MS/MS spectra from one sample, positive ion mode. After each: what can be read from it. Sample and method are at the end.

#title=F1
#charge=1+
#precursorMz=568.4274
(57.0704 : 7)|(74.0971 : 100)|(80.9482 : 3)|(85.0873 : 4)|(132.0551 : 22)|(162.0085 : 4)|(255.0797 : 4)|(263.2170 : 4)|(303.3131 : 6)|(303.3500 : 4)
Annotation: Low-mass fragments fit 74.0971 C4H12N+, 57.0704 C4H9+. RT = 676 s

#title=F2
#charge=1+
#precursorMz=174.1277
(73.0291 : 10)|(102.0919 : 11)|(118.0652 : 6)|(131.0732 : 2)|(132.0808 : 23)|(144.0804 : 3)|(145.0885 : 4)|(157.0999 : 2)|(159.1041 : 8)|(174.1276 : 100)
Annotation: Mass differences fit C3H6 to 132.0808, C4H8 to 118.0652. Peaks explained: 144.0804 C10H10N+, 132.0808 C9H10N+, 118.0652 C8H8N+. Likely 2,2,4-Trimethyl-1,2-dihydroquinoline, CC1=CC(C)(C)Nc2ccccc21 (C12H15N, [M+H]+). Class: Quinolines and derivatives. (p = 0.74). RT = 679 s.
Possible structures for C12H15N [M+H]+ (probability): 0.74 2,2,4-Trimethyl-1,2-dihydroquinoline, CC1=CC(C)(C)Nc2ccccc21; 0.26 not listed

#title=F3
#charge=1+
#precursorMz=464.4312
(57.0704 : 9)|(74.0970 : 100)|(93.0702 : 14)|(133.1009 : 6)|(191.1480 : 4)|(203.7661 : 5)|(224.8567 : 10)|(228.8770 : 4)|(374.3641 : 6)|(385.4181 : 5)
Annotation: Low-mass fragments fit 93.0702 C7H9+, 74.0970 C4H12N+, 57.0704 C4H9+. RT = 680 s

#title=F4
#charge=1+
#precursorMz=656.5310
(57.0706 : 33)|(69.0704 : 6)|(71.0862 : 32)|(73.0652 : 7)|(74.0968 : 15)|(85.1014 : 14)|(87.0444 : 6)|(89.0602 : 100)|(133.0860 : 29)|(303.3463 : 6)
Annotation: [M+NH4]+ of C34H70O10; probably CCCCCCCCCCCCCCCCOCCOCCOCCOCCOCCOCCOCCOCCOCCO or a near isomer. Class: Organooxygen compounds. (p = 0.71). RT = 680 s.
Possible structures for C34H70O10 [M+NH4]+ (probability): 0.71 CCCCCCCCCCCCCCCCOCCOCCOCCOCCOCCOCCOCCOCCOCCO; 0.29 not listed

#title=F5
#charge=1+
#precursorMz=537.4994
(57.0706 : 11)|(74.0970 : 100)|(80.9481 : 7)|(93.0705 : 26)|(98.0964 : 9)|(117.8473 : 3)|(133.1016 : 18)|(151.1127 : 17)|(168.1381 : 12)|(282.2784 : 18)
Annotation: Ranked ion formulas (unconfirmed): C33H65N2O3+ (score 0.55, explains 53%). The first would be C33H64N2O3 as [M+H]+. Under C33H65N2O3+: fragment formulas: 168.1381 C10H18NO+, 151.1127 C10H15O+, 133.1016 C10H13+, 93.0705 C7H9+, 74.0970 C4H12N+, 57.0706 C4H9+. RT = 680 s

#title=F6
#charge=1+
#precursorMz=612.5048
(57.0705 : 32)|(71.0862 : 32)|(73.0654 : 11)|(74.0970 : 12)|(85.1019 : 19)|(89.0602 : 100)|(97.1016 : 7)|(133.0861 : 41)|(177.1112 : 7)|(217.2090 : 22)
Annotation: Main product ions: 85.1019 C6H13+, 71.0862 C5H11+, 57.0705 C4H9+. [M+NH4]+ of C32H66O9; a weak lead is CCCCCCCCCCCCOCCOCCOCCOCCOCCOCCOCCOCCOCCCC or something close to it. (p = 0.63). RT = 681 s.
Possible structures for C32H66O9 [M+NH4]+ (probability): 0.63 CCCCCCCCCCCCOCCOCCOCCOCCOCCOCCOCCOCCOCCCC; 0.04 CCCCCCCCCCCCCCCCOCCOCCOCCOCCOCCOCCOCCOCCO; 0.33 not listed

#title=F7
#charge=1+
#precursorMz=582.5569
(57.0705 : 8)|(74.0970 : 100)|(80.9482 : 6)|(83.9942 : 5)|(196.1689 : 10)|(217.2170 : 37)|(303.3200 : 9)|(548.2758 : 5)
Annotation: Low-mass fragments fit 74.0970 C4H12N+, 57.0705 C4H9+. Ranked ion formulas (unconfirmed): C35H72N3O3+ (score 0.20, explains 59%). RT = 683 s

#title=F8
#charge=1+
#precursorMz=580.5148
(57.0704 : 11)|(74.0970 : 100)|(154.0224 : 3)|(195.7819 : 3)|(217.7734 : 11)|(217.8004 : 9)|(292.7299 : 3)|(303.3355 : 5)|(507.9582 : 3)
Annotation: Low-mass fragments fit 74.0970 C4H12N+, 57.0704 C4H9+. RT = 683 s

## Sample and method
Source given for the study: environmental samples
MS platform: Q Exactive
Preparation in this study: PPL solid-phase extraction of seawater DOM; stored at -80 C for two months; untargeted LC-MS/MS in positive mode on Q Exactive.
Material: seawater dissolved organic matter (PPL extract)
Method: LC-MS/MS positive mode, Q Exactive
Setting: shipboard incubation experiment
Study: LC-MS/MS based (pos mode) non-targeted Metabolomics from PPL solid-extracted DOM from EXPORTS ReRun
